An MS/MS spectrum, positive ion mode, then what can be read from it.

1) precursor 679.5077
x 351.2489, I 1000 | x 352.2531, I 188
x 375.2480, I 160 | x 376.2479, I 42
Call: Ion formula probably C38H72NaO8+. This ion alone may not settle the call. RT 454 s.

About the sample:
Sample origin: Mus musculus
MS platform: maXis 4G
Study design: Mice were gavaged with vehicle or bile acids (glycocholic, taurocholic, a mix of novel phenylalanocholic, leucocholic and tyrosocholic acids, and PLT). Feces, blood and gut and liver tissues were sampled to follow bile acid metabolism and distribution.
Material: ileum
Treatment: PLT bile acid gavage
Extract: methanol-water (7:3)
Project: Bile acids gavage experiment
Keywords: bile acids, mice
Accession: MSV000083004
